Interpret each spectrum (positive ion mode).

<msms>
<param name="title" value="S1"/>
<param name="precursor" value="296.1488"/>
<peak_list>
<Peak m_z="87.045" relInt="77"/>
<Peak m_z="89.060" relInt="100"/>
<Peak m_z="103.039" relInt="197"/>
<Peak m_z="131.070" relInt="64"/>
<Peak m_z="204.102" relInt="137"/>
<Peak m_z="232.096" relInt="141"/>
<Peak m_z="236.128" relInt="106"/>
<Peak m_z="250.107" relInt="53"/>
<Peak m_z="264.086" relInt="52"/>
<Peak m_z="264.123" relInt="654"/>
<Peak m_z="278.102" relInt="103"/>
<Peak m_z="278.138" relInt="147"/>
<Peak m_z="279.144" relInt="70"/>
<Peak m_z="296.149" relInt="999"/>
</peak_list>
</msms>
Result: Likely formula C15H21NO5 ([M+H]+, ion C15H22NO5+). Estimated probability 0.87. Retention 3.0 min.
Peaks:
  87.045 = C4H7O2+
  89.060 = C4H9O2+
  103.039 = C4H7O3+
  131.070 = C6H11O3+
  204.102 = C12H14NO2+
  232.096 = C13H14NO3+
  236.128 = C13H18NO3+
  264.123 = C14H18NO4+
  296.149 = precursor

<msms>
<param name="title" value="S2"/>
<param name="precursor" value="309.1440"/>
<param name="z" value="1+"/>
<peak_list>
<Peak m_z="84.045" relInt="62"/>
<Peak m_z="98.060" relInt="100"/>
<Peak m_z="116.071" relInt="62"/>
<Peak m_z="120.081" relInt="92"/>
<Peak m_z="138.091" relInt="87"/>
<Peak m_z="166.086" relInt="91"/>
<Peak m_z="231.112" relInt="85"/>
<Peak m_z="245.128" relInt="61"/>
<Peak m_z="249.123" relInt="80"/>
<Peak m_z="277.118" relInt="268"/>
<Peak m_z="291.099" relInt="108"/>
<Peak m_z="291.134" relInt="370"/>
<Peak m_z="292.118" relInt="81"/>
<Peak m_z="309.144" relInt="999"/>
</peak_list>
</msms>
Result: Likely formula C15H20N2O5 ([M+H]+, ion C15H21N2O5+). Estimated probability 0.72. Retention 2.8 min.
Peaks:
  84.045 = C4H6NO+
  98.060 = C5H8NO+
  116.071 = C5H10NO2+
  120.081 = C8H10N+
  138.091 = C8H12NO+
  166.086 = C9H12NO2+
  231.112 = C13H15N2O2+
  245.128 = C14H17N2O2+
  249.123 = C13H17N2O3+
  291.134 = C15H19N2O4+
  309.144 = precursor

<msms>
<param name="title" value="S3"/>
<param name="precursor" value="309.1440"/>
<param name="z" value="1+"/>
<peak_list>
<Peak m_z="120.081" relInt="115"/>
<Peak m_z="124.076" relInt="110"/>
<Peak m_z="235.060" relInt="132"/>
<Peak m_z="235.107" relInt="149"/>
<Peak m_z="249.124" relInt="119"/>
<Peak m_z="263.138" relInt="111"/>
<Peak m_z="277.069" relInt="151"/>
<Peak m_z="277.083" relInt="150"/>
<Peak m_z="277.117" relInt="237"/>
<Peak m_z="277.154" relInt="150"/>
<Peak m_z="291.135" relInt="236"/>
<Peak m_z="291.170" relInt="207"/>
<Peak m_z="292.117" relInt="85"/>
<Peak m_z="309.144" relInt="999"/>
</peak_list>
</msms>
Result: Likely formula C15H20N2O5 ([M+H]+, ion C15H21N2O5+). Retention 3.1 min.

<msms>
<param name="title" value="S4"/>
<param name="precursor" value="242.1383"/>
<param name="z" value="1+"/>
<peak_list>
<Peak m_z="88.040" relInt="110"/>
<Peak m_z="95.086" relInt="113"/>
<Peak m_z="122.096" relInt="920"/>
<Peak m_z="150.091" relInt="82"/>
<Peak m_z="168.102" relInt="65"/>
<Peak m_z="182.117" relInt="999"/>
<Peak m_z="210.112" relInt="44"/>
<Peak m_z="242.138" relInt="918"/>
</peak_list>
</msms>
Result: Tentatively C=C(C)C1CNC(C(=O)OC)C1CC(=O)OC (C12H19NO4, [M+H]+). Likely class: Carboxylic acids and derivatives. Estimated probability 0.63. Retention 2.8 min.
Ranked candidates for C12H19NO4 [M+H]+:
  0.63 C=C(C)C1CNC(C(=O)OC)C1CC(=O)OC
  0.37 other
Peaks:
  88.040 = C3H6NO2+
  95.086 = C7H11+
  122.096 = C8H12N+
  150.091 = C9H12NO+
  168.102 = C9H14NO2+
  182.117 = C10H16NO2+
  210.112 = C11H16NO3+
  242.138 = precursor

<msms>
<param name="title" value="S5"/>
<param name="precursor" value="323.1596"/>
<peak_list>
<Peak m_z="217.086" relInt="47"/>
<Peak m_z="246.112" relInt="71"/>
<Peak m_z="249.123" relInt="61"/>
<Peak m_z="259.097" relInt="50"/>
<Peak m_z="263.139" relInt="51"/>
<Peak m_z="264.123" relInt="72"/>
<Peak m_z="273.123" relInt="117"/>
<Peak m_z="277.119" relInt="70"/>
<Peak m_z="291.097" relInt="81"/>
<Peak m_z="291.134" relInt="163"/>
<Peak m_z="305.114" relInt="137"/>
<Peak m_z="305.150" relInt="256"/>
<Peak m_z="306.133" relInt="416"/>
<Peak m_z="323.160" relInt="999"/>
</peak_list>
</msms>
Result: Composition C16H23N2O5+; not identified further. Estimated probability 0.91. Retention 2.8 min.
Peaks:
  217.086 = C13H13O3+
  246.112 = C14H16NO3+
  259.097 = C15H15O4+
  263.139 = C14H19N2O3+
  264.123 = C14H18NO4+
  273.123 = C15H17N2O3+
  277.119 = C14H17N2O4+
  305.150 = C16H21N2O4+
  323.160 = precursor

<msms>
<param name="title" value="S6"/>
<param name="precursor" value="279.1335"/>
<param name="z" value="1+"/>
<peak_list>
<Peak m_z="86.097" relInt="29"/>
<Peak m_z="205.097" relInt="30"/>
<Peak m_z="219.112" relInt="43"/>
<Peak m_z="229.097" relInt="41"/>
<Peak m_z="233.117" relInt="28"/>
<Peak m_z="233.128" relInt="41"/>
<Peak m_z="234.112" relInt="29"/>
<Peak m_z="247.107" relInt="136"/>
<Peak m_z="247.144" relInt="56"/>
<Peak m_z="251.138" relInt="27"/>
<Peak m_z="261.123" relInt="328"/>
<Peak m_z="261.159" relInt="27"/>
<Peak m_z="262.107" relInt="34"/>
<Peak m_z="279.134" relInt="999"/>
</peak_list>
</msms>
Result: Tentative composition C14H19N2O4+. Retention 2.9 min.

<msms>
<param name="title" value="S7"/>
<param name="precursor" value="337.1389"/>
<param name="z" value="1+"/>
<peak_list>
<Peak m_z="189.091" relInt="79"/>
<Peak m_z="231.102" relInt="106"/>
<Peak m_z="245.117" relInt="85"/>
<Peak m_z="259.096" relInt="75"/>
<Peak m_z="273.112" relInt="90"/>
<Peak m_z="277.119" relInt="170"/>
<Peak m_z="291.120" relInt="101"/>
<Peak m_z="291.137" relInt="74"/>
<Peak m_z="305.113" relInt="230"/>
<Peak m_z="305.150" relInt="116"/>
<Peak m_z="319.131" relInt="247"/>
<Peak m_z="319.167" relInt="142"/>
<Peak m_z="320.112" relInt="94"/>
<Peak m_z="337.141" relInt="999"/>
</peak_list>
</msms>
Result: Tentative composition C16H21N2O6+. Estimated probability 0.74. Retention 3.1 min.
Peaks:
  189.091 = C12H13O2+
  231.102 = C14H15O3+
  245.117 = C15H17O3+
  259.096 = C15H15O4+
  277.119 = C14H17N2O4+
  337.141 = precursor

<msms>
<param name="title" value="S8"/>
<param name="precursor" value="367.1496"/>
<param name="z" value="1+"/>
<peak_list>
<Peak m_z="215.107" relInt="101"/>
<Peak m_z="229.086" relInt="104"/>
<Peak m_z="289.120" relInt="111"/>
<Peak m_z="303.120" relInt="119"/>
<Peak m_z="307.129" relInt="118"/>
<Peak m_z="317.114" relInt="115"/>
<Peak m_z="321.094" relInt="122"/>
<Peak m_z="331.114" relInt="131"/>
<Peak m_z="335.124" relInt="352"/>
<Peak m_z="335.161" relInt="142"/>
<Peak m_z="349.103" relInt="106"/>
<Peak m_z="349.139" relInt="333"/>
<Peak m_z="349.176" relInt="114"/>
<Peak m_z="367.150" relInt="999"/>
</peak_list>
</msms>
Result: Tentative composition C17H23N2O7+. A better scan would help confirm this. Estimated probability 0.73. Retention 2.8 min.
Peaks:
  215.107 = C14H15O2+
  229.086 = C14H13O3+
  289.120 = C15H17N2O4+
  303.120 = C12H19N2O7+
  307.129 = C15H19N2O5+
  317.114 = C16H17N2O5+
  335.124 = C16H19N2O6+
  367.150 = precursor

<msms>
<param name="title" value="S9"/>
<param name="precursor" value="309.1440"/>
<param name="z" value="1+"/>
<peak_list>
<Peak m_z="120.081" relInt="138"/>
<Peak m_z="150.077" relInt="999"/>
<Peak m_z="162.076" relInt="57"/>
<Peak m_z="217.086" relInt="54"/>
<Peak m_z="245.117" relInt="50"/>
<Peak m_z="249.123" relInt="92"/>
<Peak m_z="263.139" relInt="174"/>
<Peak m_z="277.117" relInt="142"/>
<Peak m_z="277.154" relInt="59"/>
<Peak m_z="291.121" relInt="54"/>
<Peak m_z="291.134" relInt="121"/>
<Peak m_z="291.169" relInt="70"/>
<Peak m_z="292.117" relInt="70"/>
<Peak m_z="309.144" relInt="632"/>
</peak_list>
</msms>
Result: Tentative composition C15H21N2O5+. Estimated probability 0.55. Retention 3.0 min.
Ranked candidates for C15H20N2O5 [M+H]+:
  0.10 NC(Cc1ccccc1)C(=O)NC(CCCC(=O)O)C(=O)O (in silico)
  0.90 other
Peaks:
  120.081 = C8H10N+
  150.077 = C5H12NO4+
  162.076 = C6H12NO4+
  217.086 = C13H13O3+
  249.123 = C13H17N2O3+
  291.134 = C15H19N2O4+
  309.144 = precursor

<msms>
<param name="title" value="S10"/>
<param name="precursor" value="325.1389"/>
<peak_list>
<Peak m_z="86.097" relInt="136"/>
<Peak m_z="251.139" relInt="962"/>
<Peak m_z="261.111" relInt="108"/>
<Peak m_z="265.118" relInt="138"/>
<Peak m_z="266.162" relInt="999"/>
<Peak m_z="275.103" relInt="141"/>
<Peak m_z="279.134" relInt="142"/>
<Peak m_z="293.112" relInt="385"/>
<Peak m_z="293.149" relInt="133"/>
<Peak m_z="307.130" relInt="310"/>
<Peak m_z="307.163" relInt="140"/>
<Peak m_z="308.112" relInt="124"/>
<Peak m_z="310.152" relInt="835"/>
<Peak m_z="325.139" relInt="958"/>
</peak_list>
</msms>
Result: Composition C15H21N2O6+; not identified further. Retention 2.8 min.

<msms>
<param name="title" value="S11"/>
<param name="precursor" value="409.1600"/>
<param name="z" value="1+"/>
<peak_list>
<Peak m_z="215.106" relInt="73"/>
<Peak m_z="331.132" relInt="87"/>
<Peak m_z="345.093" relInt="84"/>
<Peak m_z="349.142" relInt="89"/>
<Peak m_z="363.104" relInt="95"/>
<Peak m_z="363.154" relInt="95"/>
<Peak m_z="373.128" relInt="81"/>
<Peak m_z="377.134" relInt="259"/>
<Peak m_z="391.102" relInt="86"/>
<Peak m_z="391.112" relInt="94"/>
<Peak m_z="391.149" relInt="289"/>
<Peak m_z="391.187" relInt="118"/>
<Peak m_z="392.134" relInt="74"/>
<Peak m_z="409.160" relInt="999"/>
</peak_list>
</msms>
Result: Losses from the precursor: NH3 to 392.134, CH4O to 377.134. Retention 2.8 min.

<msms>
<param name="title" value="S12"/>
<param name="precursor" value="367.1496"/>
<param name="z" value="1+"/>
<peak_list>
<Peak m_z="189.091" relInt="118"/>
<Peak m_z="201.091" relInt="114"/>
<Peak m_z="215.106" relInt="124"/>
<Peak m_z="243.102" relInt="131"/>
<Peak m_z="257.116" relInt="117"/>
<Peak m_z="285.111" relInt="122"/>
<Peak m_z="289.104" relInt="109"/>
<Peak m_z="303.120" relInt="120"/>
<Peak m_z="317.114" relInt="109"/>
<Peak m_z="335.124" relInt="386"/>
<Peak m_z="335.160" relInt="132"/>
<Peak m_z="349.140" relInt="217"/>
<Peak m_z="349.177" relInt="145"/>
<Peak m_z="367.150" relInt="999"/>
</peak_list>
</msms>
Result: Tentative composition C17H23N2O7+. This ion alone may not settle the call. Estimated probability 0.60. Retention 3.1 min.
Peaks:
  189.091 = C12H13O2+
  201.091 = C13H13O2+
  215.106 = C14H15O2+
  243.102 = C15H15O3+
  289.104 = C11H17N2O7+
  303.120 = C12H19N2O7+
  317.114 = C16H17N2O5+
  335.124 = C16H19N2O6+
  349.140 = C17H21N2O6+
  367.150 = precursor

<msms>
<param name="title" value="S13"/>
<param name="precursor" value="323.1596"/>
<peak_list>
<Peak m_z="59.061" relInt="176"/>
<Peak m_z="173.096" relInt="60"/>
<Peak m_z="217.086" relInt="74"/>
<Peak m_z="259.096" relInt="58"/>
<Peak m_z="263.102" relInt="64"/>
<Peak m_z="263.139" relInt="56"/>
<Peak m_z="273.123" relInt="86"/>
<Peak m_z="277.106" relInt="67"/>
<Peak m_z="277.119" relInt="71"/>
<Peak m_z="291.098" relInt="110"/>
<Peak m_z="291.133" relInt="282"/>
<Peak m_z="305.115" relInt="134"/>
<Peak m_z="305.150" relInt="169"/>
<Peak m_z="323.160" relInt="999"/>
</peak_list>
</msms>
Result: Tentative composition C16H23N2O5+. Estimated probability 0.59. Retention 3.0 min.
Peaks:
  59.061 = C2H7N2+
  173.096 = C12H13O+
  217.086 = C13H13O3+
  263.102 = C13H15N2O4+
  263.139 = C14H19N2O3+
  273.123 = C15H17N2O3+
  277.119 = C14H17N2O4+
  305.150 = C16H21N2O4+
  323.160 = precursor

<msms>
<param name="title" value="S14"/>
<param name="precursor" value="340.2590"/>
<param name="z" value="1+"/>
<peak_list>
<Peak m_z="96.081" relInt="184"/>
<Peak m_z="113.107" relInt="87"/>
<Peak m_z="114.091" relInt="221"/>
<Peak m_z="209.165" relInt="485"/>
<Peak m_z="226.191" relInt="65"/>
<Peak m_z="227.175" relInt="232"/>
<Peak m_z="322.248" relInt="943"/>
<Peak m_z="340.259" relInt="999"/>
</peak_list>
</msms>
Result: Composition C18H34N3O3+; not identified further. Likely class: Lactams. Estimated probability 0.99. Retention 2.9 min.
Peaks:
  96.081 = C6H10N+
  113.107 = C6H13N2+
  114.091 = C6H12NO+
  209.165 = C12H21N2O+
  226.191 = C12H24N3O+
  227.175 = C12H23N2O2+
  340.259 = precursor

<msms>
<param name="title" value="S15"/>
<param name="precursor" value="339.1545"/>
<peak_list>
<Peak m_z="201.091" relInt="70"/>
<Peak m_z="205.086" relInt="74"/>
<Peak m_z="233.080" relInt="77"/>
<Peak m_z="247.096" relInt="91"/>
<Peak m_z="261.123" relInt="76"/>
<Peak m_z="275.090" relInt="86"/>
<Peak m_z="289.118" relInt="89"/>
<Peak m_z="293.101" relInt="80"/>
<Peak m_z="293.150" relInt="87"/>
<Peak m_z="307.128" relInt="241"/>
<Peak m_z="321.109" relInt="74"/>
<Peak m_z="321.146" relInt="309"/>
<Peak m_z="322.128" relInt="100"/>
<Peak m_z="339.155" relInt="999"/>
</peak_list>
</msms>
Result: Likely formula C16H22N2O6 ([M+H]+, ion C16H23N2O6+). Likely class: Carboxylic acids and derivatives. Estimated probability 0.84. Retention 3.0 min.
Peaks:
  201.091 = C13H13O2+
  205.086 = C12H13O3+
  233.080 = C13H13O4+
  261.123 = C14H17N2O3+
  289.118 = C15H17N2O4+
  293.150 = C15H21N2O4+
  321.146 = C16H21N2O5+
  322.128 = C16H20NO6+
  339.155 = precursor

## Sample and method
Source given for the study: environmental samples
MS platform: QExactive+
Study design: Interlaboratory ring trial of non-targeted LC-MS/MS of dissolved organic matter (DOM). Seawater DOM extract was mixed with different amounts of Synechococcus algal extract and spiked with standards, and this data set comes from one laboratory. The design supports comparing sample types with differing algal extract proportions.
Material: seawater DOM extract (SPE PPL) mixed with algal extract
Treatment: DOM plus medium algal extract (15 ug)
Title: DOM LCMS Interlab Ring Trial - Lab 9
